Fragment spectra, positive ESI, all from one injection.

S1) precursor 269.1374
167.1070 100 "C10H15O2+"
209.1176 43 "C12H17O3+"
269.1370 34 "C14H21O5+ precursor"
153.0550 24 "C8H9O3+"
109.0650 21 "C7H9O+"
251.1279 16 "C14H19O4+"
123.0808 16 "C8H11O+"
168.1104 16
97.0650 15 "C6H9O+"
165.0911 15 "C10H13O2+"
123.0420 14
151.0758 14 "C9H11O2+"
111.0444 13 "C6H7O2+"
211.0966 13 "C11H15O4+"
139.1123 12 "C9H15O+"
107.0859 12 "C8H11+"
123.1171 11 "C9H15+"
181.0841 10
121.1016 10 "C9H13+"
149.0964 10 "C10H13O+"
197.0791 9
210.1210 8
186.0769 8
101.0599 7 "C5H9O2+"
191.1072 7 "C12H15O2+"
95.0492 6 "C6H7O+"
125.0598 6 "C7H9O2+"
169.1226 6 "C10H17O2+"
Which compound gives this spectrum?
Best ion formula, uncertain: C14H21O5+. Another ion of the same compound would help confirm this. Elutes at 157 s.

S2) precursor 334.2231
70.0655 100
97.0649 48 "C6H9O+"
112.0872 43
74.0967 36
123.0807 32 "C8H11O+"
115.0757 24 "C6H11O2+"
101.0599 19 "C5H9O2+"
99.0441 15 "C5H7O2+"
95.0857 15 "C7H11+"
109.0650 12 "C7H9O+"
169.0863 11 "C9H13O3+"
215.1285 10 "C11H19O4+"
113.0600 9 "C6H9O2+"
95.0493 7 "C6H7O+"
139.0758 7 "C8H11O2+"
111.0807 7 "C7H11O+"
137.0966 6 "C9H13O+"
142.1230 6
84.0810 6
167.0706 6 "C9H11O3+"
153.0911 6 "C9H13O2+"
125.0600 6 "C7H9O2+"
155.1071 6 "C9H15O2+"
93.0700 6 "C7H9+"
59.0497 5 "C3H7O+"
121.1014 5 "C9H13+"
179.1074 5 "C11H15O2+"
141.0914 4 "C8H13O2+"
Annotation?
Best ion formula, uncertain: C16H32NO6+. Elutes at 157 s.

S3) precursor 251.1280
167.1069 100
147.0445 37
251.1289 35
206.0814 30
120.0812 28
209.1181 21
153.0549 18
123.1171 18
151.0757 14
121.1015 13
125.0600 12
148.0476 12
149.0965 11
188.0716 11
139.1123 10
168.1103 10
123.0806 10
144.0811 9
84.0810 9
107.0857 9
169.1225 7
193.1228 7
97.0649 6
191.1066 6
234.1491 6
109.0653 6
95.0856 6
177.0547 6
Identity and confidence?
Neutral losses: C2H2O to 209.1181. By mass alone: 153.0549 C8H9O3+, 149.0965 C10H13O+, 144.0811 C10H10N+, 139.1123 C9H15O+, 125.0600 C7H9O2+, 123.1171 C9H15+, 123.0806 C8H11O+, 121.1015 C9H13+, 120.0812 C8H10N+, 109.0653 C7H9O+, 107.0857 C8H11+, 95.0856 C7H11+, 84.0810 C5H10N+. Formula: undetermined. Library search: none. Elutes at 157 s.

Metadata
Sample origin: Mus musculus
Mass spectrometer: Q Exactive
Sample: material: feces; treatment: mono-colonized with Bacteroides ovatus
Dataset: Mono-Colonized GF Reporter Mice
Tags: Germ-free, Mouse
